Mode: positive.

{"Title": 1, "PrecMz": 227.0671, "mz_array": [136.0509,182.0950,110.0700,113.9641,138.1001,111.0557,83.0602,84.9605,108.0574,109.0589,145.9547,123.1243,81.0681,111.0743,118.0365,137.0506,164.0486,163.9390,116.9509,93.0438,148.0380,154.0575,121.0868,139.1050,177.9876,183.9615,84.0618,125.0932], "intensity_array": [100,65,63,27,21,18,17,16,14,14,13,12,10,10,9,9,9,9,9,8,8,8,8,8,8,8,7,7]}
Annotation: Low-mass fragments fit 121.0868 C5H13O3+, 111.0557 C5H7N2O+, 83.0602 C4H7N2+. It comes off at 87 s.

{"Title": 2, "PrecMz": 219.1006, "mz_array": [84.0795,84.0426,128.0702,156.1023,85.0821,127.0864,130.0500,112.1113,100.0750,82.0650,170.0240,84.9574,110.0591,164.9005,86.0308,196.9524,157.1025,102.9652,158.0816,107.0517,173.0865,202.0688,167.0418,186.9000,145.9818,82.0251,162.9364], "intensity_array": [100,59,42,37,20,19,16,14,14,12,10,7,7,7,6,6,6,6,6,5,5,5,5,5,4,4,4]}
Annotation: Low-mass fragments fit 82.0650 C5H8N+. It comes off at 115 s.

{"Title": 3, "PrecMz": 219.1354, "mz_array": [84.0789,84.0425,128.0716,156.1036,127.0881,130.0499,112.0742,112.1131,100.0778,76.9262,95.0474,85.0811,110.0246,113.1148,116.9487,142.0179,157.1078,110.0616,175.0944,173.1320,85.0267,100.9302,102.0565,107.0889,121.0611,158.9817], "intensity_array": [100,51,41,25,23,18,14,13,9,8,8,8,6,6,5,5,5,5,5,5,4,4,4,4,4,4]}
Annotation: Tentative composition C9H19N2O4+. The call may need more than this one scan. It comes off at 136 s.

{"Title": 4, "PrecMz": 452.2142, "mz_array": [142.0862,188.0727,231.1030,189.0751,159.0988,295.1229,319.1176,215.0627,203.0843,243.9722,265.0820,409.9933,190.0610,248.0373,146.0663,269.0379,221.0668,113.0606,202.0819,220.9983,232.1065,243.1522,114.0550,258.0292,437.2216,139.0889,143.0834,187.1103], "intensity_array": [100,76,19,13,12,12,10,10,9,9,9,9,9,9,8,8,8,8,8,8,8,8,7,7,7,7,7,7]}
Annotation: Low-mass fragments fit 114.0550 C5H8NO2+, 113.0606 C6H9O2+. It comes off at 148 s.

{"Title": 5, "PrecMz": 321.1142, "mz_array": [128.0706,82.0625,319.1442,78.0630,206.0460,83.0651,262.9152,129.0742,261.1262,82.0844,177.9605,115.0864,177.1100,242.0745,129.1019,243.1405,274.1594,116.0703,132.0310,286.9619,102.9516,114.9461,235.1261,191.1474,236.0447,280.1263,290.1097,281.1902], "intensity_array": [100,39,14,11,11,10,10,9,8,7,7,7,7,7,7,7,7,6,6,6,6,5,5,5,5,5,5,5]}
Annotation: Low-mass fragments fit 116.0703 C5H10NO2+, 115.0864 C5H11N2O+. It comes off at 153 s.

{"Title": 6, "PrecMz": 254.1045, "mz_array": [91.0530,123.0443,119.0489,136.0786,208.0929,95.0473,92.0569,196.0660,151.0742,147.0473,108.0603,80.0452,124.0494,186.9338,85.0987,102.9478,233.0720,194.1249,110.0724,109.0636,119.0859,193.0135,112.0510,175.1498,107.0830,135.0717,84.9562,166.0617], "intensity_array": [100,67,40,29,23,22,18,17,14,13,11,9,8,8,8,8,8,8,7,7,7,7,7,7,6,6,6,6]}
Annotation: Low-mass fragments fit 119.0859 C9H11+, 112.0510 C4H6N3O+. It comes off at 161 s.

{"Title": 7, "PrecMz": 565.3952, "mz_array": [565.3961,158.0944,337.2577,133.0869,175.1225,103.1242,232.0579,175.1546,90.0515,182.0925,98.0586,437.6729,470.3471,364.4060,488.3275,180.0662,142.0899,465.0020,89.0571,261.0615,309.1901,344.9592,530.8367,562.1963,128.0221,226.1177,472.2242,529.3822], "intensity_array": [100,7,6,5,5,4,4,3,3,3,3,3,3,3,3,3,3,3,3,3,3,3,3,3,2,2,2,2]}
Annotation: Low-mass fragments fit 133.0869 C6H13O3+, 103.1242 C5H15N2+. Commonly read as 133.0869 (polyethylene glycol unit), though other structures fit. It comes off at 171 s.

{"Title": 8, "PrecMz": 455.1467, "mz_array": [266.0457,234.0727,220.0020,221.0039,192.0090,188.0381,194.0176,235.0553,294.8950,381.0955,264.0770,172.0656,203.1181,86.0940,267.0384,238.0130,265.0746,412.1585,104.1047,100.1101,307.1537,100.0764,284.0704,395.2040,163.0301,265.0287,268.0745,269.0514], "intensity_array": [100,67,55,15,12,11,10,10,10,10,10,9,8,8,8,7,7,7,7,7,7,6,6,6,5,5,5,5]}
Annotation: Low-mass fragments fit 100.0764 C5H10NO+. It comes off at 190 s.

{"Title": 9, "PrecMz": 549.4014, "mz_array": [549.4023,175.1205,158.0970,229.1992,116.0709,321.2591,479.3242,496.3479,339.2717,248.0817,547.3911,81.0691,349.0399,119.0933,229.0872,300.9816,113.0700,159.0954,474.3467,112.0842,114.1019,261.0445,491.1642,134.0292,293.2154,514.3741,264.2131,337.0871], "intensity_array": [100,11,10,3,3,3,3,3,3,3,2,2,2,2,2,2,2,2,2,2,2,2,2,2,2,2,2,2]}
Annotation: Likely Arg-UDCA, CC(CCC(=O)NC(CCCNC(=N)N)C(=O)O)C1CCC2C3C(O)CC4CC(O)CCC4(C)C3CCC12C or a close isomer (C30H52N4O5, [M+H]+). It comes off at 217 s.

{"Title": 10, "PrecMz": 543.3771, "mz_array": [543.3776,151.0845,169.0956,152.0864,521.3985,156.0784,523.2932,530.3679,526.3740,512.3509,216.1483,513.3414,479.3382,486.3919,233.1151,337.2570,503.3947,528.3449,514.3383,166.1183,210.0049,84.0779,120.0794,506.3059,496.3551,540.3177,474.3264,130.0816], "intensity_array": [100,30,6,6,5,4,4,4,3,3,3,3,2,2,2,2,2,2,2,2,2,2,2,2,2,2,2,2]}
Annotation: Tentative composition C30H52N2NaO5+. It comes off at 224 s.
Chance of each structure for C30H52N2O5 [M+Na]+: CC(CCC(=O)NCCCCC(N)C(=O)O)C1CCC2C3CCC4CC(O)CCC4(C)C3CC(O)C12C, p=0.08; CC(CCC(=O)NCCCCC(N)C(=O)O)C1CCC2C3CC(O)C4CC(O)CCC4(C)C3CCC12C (in silico), p=0.03; not listed, p=0.89
Assigned peaks: 120.0794: C6H11NNa+; 151.0845: C6H12N2NaO+; 156.0784: C9H11NNa+; 169.0956: C6H14N2NaO2+; 526.3740: C30H51N2NaO4+•; 543.3776: precursor

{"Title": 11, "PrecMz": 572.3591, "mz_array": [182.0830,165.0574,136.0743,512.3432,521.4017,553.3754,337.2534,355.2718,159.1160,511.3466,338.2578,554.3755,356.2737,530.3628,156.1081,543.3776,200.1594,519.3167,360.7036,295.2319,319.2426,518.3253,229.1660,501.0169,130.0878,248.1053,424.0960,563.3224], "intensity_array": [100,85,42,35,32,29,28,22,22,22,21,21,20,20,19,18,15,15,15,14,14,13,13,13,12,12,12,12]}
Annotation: The ion is C33H50NO7+. It comes off at 225 s.

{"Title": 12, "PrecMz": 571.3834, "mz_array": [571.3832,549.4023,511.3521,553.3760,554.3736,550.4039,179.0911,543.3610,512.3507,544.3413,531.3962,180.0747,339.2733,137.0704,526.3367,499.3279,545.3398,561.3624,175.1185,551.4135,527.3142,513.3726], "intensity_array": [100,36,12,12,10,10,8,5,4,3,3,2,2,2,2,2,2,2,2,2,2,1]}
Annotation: Tentative composition C30H52N4NaO5+. Another ion of the same compound would help confirm this. It comes off at 226 s.

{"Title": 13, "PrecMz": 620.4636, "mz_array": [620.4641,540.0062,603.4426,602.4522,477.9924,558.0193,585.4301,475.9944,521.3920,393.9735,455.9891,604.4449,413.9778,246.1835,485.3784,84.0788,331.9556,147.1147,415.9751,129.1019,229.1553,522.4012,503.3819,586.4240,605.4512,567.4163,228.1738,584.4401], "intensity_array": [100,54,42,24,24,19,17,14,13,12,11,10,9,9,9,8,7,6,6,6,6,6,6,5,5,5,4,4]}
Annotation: C35H62N3O6+; most likely C35H61N3O6 as [M+H]+. No structure assigned. It comes off at 228 s.

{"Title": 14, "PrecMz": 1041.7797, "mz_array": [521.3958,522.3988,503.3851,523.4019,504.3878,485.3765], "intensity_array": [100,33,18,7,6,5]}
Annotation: Tentative composition C60H105N4O10+. Another ion of the same compound would help confirm this. Much of the strong signal is not assigned to this ion. It comes off at 234 s.

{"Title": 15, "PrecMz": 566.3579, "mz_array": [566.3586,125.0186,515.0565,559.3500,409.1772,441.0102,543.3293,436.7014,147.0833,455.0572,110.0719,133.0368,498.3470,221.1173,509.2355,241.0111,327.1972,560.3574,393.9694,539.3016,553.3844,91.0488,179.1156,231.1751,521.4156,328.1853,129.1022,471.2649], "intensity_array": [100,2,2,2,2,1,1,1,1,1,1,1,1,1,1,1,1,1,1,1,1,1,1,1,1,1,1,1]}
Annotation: The ion is C31H49N3NaO5+. Another ion of the same compound would help confirm this. It comes off at 235 s.

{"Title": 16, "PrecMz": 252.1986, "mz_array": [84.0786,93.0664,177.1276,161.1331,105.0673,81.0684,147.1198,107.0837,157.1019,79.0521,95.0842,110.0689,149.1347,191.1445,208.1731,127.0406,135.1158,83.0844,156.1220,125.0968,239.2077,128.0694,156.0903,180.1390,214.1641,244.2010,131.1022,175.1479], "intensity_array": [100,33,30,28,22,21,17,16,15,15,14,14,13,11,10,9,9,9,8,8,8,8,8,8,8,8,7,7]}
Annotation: Unassigned. It comes off at 235 s.

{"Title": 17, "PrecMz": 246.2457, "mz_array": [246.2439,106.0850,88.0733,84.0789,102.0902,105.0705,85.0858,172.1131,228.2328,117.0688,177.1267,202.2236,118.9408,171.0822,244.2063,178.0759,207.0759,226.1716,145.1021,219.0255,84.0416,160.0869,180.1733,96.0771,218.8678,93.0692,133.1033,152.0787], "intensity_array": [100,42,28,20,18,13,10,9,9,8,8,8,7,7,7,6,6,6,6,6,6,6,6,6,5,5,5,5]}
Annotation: No confident match or formula. It comes off at 239 s.

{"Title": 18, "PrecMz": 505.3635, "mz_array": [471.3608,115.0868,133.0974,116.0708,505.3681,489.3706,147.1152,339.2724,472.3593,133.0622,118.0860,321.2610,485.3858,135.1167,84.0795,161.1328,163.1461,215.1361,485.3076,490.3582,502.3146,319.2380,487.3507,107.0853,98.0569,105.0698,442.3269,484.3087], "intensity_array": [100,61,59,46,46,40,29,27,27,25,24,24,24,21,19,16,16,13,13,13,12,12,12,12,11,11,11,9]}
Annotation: The ion is C29H49N2O5+. It comes off at 239 s.

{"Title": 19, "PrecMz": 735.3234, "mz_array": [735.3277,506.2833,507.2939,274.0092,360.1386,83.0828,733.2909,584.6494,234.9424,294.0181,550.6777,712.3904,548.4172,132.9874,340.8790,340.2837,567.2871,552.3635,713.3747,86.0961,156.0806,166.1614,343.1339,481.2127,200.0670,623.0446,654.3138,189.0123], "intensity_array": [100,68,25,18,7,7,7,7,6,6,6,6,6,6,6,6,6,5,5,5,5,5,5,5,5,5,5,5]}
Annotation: Low-mass fragments fit 156.0806 C11H10N+, 86.0961 C5H12N+. It comes off at 241 s.

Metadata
MS platform: maXis
Study design: Synthetic mixtures of conjugated bile acids were made by coupling bile acids with amino acids and analysed by LC-MS/MS to build reference spectra. These standards support reverse metabolomics searches of public data. There are no biological groups to compare.
Material: synthetic conjugated bile acid mixture (bile acids CA, CDCA, DCA, HDCA, UDCA, muricholic acids with amino acids)
Run type: standard
Method: maXis Q-ToF LC-MS/MS
Data set: Synthetic Conjugated Bile Acid Mixtures qtof
Accession: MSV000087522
